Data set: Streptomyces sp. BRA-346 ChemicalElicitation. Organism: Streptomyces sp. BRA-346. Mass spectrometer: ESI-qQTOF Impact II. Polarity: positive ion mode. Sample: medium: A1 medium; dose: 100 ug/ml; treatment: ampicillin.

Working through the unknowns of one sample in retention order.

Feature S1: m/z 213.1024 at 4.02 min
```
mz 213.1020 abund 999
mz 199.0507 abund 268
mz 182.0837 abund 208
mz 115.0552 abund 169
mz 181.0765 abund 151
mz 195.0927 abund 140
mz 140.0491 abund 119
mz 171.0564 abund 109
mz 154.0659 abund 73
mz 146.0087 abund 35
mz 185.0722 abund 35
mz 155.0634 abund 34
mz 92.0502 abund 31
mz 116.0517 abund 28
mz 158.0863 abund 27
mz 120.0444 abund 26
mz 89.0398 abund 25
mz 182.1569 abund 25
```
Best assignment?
The ion is C13H13N2O+.
Fragment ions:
- 89.0398 C7H5+
- 92.0502 C6H6N+
- 115.0552 C9H7+ (C4H6N2O lost)
- 120.0444 C7H6NO+ (C6H7N lost)
- 154.0659 C11H8N+ (C2H5NO lost)
- 171.0564 C10H7N2O+ (C3H6 lost)
- 181.0765 C12H9N2+ (CH4O lost)
- 182.0837 C12H10N2+•
- 185.0722 C11H9N2O+ (C2H4 lost)
- 195.0927 C13H11N2+ (H2O lost)
- 213.1020 precursor

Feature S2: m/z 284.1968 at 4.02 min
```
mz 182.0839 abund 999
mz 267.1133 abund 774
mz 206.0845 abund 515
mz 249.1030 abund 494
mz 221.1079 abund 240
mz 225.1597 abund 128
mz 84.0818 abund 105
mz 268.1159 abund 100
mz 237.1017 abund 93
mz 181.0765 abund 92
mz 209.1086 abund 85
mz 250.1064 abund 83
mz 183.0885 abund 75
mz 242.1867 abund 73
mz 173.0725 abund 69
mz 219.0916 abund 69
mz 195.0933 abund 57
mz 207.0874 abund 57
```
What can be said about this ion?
The ion is C14H26N3O3+. This scan alone may not settle the call. Much of the strong signal is not assigned to this ion.

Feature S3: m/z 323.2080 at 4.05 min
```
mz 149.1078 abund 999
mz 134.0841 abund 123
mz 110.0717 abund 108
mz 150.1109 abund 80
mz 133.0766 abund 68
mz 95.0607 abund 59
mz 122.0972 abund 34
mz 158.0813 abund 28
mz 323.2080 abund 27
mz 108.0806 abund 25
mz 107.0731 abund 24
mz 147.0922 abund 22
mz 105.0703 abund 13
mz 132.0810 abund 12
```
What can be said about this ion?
Candidate ion formulas, none certain: C16H27N4O3+ (100% of fragment height). If right, neutral C16H26N4O3, [M+H]+. Under C16H27N4O3+: fragment formulas: 149.1078 C9H13N2+, 133.0766 C8H9N2+, 110.0717 C5H8N3+, 95.0607 C5H7N2+.

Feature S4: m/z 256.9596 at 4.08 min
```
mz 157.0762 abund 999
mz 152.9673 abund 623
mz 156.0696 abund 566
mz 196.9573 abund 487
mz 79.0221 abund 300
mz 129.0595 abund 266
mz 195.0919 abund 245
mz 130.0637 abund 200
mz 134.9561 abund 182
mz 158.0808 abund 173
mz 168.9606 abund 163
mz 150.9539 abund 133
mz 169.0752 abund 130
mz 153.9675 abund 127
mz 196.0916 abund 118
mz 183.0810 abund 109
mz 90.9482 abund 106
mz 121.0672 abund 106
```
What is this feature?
No annotation.

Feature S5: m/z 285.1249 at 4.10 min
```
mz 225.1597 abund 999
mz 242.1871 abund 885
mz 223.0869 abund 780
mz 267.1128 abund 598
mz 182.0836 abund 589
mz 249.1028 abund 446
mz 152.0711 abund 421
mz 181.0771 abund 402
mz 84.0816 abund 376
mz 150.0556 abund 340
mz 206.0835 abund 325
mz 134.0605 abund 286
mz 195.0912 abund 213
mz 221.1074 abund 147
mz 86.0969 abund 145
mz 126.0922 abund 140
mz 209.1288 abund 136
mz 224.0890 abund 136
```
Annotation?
Small ions: 126.0922 C7H12NO+, 86.0969 C5H12N+, 84.0816 C5H10N+. Commonly read as 84.0816 (lysine or pipecolate immonium), though other structures fit.

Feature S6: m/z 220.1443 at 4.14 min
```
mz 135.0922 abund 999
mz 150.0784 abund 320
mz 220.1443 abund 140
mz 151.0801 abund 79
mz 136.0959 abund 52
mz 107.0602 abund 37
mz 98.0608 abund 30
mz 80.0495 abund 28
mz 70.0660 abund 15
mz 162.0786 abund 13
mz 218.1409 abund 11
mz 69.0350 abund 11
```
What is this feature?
Ion formula probably C12H18N3O+.
Chance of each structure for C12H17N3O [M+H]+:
- 1-[4-(4-aminophenyl)-1-piperazinyl]ethanone, CC(=O)N1CCN(c2ccc(N)cc2)CC1, p=11%
- not listed, p=89%
Fragment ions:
- 135.0922 C8H11N2+ (C4H7NO lost)

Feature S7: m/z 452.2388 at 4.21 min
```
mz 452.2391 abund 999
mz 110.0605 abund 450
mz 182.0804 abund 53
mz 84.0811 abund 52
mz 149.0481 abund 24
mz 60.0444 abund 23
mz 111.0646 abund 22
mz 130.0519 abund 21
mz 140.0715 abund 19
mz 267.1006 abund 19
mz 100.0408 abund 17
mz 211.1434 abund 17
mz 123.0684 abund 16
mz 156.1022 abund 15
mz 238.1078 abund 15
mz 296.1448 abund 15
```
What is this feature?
Small ions: 84.0811 C5H10N+, 60.0444 C2H6NO+.

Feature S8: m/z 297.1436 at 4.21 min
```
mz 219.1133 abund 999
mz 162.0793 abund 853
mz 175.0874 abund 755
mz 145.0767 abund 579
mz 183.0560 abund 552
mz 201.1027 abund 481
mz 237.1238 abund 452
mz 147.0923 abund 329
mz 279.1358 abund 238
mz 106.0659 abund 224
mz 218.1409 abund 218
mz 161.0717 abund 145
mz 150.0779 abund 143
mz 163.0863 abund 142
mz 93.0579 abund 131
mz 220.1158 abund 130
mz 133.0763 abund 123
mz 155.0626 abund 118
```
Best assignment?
Neutral losses: C2H4O2 to 237.1238. Candidate ion formulas, none certain: C14H21N2O5+ (87% of fragment height). If right, neutral C14H20N2O5, [M+H]+. Under C14H21N2O5+: peaks explained: 279.1358 C14H19N2O4+, 237.1238 C12H17N2O3+, 219.1133 C12H15N2O2+, 201.1027 C12H13N2O+, 183.0560 C11H7N2O+, 175.0874 C10H11N2O+, 161.0717 C9H9N2O+, 147.0923 C9H11N2+, 145.0767 C9H9N2+, 133.0763 C8H9N2+, 106.0659 C7H8N+.

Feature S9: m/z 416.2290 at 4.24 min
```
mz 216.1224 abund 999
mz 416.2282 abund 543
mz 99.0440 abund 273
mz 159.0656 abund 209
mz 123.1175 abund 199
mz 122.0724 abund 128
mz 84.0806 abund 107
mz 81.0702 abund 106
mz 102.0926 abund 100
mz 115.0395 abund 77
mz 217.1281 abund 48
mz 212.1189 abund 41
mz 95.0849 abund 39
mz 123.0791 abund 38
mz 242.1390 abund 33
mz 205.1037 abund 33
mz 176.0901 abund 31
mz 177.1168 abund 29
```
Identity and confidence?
Ion C20H34NO8+, likely [M+H]+ of C20H33NO8; structure open.
Chance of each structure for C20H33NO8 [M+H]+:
- COC(=O)CCC(=O)OCCN1C(C)(C)CC(OC(=O)CCC(=O)O)CC1(C)C (in silico), p=13%
- not listed, p=87%
Fragment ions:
- 81.0702 C6H9+
- 84.0806 C5H10N+
- 99.0440 C5H7O2+
- 102.0926 C5H12NO+
- 115.0395 C5H7O3+
- 122.0724 C8H10O+•
- 123.1175 C9H15+
- 159.0656 C7H11O4+
- 416.2282 precursor

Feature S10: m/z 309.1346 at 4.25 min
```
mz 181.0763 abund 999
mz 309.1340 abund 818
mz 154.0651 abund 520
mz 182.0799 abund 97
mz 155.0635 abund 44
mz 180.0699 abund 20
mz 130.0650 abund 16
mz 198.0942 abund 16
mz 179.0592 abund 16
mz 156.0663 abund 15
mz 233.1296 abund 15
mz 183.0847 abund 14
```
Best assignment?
Candidate ion formulas, none certain: C17H17N4O2+ (77% of fragment height). If right, neutral C17H16N4O2, [M+H]+. Under C17H17N4O2+: assigned ions: 181.0763 C12H9N2+, 154.0651 C11H8N+.

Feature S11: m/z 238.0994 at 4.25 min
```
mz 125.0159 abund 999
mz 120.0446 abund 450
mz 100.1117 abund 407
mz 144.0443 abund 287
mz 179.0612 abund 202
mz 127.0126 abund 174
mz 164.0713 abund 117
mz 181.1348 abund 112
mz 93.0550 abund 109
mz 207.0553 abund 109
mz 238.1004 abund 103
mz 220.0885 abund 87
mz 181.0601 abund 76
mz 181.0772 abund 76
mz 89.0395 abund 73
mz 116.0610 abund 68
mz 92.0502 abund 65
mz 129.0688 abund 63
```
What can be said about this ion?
Tentatively Ketamine, CNC1(c2ccccc2Cl)CCCCC1=O (C13H16ClNO, [M+H]+).
Chance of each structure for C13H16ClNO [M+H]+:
- Ketamine, CNC1(c2ccccc2Cl)CCCCC1=O, p=64%
- not listed, p=36%
Fragment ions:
- 89.0395 C7H5+
- 92.0502 C6H6N+
- 100.1117 C6H14N+
- 120.0446 C7H6NO+
- 125.0159 C7H6Cl+
- 238.1004 precursor

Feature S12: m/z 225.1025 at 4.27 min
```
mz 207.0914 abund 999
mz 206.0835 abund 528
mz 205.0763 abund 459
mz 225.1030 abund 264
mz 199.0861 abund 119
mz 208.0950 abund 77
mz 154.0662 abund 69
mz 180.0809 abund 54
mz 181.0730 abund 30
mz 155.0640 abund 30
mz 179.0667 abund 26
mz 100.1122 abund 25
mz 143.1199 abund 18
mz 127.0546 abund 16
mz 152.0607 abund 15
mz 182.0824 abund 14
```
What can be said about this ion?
Ion formula probably C14H13N2O+. Another ion of the same compound would help confirm this.

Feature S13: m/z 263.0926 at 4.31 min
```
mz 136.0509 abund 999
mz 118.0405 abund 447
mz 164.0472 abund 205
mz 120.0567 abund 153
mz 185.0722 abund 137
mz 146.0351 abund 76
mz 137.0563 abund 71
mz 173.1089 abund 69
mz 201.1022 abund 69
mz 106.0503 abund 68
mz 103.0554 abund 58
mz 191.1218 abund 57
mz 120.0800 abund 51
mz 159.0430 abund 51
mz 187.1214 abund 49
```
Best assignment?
Ion C15H11N4O+, likely [M+H]+ of C15H10N4O; structure open.
Fragment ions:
- 103.0554 C8H7+
- 118.0405 C6H4N3+
- 120.0567 C6H6N3+
- 136.0509 C6H6N3O+
- 146.0351 C7H4N3O+
- 185.0722 C11H9N2O+ (C4H2N2 lost)

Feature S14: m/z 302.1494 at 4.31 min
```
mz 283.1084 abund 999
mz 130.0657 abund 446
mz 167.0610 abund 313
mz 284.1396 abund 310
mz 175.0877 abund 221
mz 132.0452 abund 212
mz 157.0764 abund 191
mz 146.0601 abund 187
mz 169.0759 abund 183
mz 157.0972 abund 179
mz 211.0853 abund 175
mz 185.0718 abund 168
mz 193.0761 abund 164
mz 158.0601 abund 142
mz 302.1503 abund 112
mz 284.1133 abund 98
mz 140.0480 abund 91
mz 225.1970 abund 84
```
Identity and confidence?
The ion is C16H20N3O3+.
Fragment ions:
- 130.0657 C9H8N+
- 132.0452 C8H6NO+
- 146.0601 C9H8NO+
- 157.0764 C10H9N2+
- 157.0972 C7H13N2O2+
- 158.0601 C10H8NO+
- 167.0610 C11H7N2+
- 169.0759 C11H9N2+
- 175.0877 C10H11N2O+
- 185.0718 C11H9N2O+
- 193.0761 C13H9N2+
- 284.1396 C16H18N3O2+ (H2O lost)
- 302.1503 precursor

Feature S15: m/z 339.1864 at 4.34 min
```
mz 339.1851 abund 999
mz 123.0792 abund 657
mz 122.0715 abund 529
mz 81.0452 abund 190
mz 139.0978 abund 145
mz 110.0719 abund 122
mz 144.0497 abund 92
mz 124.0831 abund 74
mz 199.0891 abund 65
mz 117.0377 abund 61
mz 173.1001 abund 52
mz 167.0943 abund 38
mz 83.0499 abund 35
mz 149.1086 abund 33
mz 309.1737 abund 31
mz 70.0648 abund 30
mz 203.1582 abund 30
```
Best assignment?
Small ions: 139.0978 C6H11N4+, 122.0715 C6H8N3+, 83.0499 C5H7O+, 81.0452 C4H5N2+.

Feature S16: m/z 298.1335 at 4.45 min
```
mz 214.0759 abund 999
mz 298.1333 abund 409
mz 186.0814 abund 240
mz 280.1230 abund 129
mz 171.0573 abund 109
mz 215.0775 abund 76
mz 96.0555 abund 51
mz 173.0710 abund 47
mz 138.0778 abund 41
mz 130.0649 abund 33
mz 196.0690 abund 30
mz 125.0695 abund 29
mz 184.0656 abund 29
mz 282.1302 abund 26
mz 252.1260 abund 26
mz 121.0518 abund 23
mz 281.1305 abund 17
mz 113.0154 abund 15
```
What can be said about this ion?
Ion formula probably C12H20N5O2S+. Another ion of the same compound would help confirm this.
Fragment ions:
- 96.0555 C4H6N3+
- 138.0778 C5H8N5+
- 171.0573 C5H9N5S+•
- 173.0710 C10H9N2O+
- 186.0814 C6H12N5S+
- 214.0759 C7H12N5OS+ (C5H8O lost)
- 280.1230 C12H18N5OS+ (H2O lost)
- 298.1333 precursor

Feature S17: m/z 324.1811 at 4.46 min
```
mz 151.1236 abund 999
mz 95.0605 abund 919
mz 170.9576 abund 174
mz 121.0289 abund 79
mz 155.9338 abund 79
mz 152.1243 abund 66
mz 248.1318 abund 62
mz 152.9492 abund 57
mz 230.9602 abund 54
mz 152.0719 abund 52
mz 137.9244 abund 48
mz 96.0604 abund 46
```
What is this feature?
Small ions: 152.0719 C8H10NO2+, 151.1236 C9H15N2+, 95.0605 C5H7N2+.

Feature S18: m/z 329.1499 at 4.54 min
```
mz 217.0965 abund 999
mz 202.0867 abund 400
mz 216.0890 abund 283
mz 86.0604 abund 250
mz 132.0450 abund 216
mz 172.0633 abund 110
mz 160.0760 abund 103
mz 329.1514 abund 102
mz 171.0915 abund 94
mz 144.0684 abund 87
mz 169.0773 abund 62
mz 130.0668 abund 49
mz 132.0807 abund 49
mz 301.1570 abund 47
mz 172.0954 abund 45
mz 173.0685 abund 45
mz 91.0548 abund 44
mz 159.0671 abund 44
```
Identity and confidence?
Ion C18H21N2O4+, likely [M+H]+ of C18H20N2O4; structure open.

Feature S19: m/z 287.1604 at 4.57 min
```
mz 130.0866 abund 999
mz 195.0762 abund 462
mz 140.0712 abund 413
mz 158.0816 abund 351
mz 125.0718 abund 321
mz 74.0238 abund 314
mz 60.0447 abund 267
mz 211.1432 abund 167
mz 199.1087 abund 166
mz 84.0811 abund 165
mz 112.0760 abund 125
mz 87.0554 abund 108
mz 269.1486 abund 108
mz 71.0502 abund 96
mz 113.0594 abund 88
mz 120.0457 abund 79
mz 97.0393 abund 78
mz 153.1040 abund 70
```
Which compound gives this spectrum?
Ion formula probably C13H23N2O5+.
Fragment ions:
- 60.0447 C2H6NO+
- 71.0502 C4H7O+
- 74.0238 C2H4NO2+
- 84.0811 C5H10N+
- 87.0554 C3H7N2O+
- 97.0393 C4H5N2O+
- 112.0760 C6H10NO+
- 113.0594 C6H9O2+
- 120.0457 C7H6NO+
- 125.0718 C6H9N2O+
- 130.0866 C6H12NO2+
- 140.0712 C7H10NO2+
- 158.0816 C7H12NO3+
- 199.1087 C9H15N2O3+ (C4H8O2 lost)

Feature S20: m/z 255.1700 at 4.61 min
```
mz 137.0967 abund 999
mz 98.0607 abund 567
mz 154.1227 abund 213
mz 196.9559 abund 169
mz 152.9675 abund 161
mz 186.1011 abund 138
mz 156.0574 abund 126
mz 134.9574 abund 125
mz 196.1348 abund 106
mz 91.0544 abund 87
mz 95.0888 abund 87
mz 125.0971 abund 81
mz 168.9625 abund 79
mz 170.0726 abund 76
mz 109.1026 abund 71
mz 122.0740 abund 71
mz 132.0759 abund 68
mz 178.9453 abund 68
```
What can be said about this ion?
Small ions: 125.0971 C8H13O+, 98.0607 C5H8NO+, 91.0544 C7H7+. Candidate ion formulas, none certain: C13H23N2O3+ (54% of fragment height).

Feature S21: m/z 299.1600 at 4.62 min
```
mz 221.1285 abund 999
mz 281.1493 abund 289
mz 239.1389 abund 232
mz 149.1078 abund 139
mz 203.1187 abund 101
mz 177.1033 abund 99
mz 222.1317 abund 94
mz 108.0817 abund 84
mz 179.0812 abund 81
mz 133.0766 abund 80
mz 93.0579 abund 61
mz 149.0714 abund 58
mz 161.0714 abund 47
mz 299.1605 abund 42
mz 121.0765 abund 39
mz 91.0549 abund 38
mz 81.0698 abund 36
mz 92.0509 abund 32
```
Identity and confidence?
Ion formula probably C14H23N2O5+.
Fragment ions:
- 108.0817 C7H10N+
- 133.0766 C8H9N2+
- 149.0714 C8H9N2O+
- 149.1078 C9H13N2+
- 161.0714 C9H9N2O+
- 177.1033 C10H13N2O+
- 203.1187 C12H15N2O+ (C2H8O4 lost)
- 221.1285 C12H17N2O2+ (C2H6O3 lost)
- 239.1389 C12H19N2O3+ (C2H4O2 lost)
- 299.1605 precursor

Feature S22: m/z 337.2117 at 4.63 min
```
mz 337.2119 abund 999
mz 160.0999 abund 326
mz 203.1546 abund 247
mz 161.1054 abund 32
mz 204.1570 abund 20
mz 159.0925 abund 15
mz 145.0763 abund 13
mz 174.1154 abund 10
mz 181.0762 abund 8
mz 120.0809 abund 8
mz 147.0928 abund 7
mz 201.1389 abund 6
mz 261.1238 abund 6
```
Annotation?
Candidate ion formulas, none certain: C18H29N2O4+ (90% of fragment height). If right, neutral C18H28N2O4, [M+H]+. Under C18H29N2O4+: main product ions: 203.1546 C13H19N2+, 159.0925 C10H11N2+.

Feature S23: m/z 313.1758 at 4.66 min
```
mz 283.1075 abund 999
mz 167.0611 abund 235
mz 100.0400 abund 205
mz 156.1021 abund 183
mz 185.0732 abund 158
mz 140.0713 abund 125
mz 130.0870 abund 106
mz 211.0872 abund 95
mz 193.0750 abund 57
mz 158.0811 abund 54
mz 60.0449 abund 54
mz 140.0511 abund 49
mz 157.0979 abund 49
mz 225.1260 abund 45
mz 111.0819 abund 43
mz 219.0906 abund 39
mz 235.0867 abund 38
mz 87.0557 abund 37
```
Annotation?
Ion formula probably C15H25N2O5+. This scan alone may not settle the call. Much of the strong signal is not assigned to this ion.

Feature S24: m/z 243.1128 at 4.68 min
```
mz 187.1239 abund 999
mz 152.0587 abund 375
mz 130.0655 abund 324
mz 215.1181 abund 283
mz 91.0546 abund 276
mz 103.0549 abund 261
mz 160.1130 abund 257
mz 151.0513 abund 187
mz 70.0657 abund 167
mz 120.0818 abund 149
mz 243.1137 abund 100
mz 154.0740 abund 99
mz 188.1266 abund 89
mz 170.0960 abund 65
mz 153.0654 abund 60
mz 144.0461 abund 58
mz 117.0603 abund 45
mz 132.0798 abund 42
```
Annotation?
Ion C14H15N2O2+, likely [M+H]+ of C14H14N2O2; structure open.
Chance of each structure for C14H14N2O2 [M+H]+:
- cyclo(6,7-en-Pro-Phe), O=C1NC(Cc2ccccc2)C(=O)N2CCC=C12, p=19%
- not listed, p=81%
Fragment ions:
- 70.0657 C4H8N+
- 91.0546 C7H7+
- 103.0549 C8H7+
- 120.0818 C8H10N+
- 130.0655 C9H8N+
- 151.0513 C7H7N2O2+ (C7H8 lost)
- 152.0587 C7H8N2O2+•
- 160.1130 C11H14N+ (C3HNO2 lost)
- 187.1239 C12H15N2+ (C2O2 lost)
- 215.1181 C13H15N2O+ (CO lost)
- 243.1137 precursor

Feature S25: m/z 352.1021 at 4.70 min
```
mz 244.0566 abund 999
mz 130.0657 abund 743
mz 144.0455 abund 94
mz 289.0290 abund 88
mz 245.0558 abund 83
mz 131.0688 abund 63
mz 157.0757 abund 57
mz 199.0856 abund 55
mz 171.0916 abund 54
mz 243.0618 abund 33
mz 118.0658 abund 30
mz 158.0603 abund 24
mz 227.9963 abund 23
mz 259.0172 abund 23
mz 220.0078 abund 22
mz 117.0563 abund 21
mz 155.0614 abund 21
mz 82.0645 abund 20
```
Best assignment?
Small ions: 171.0916 C11H11N2+, 130.0657 C9H8N+. Commonly read as 130.0657 (indole methylene), though other structures fit.
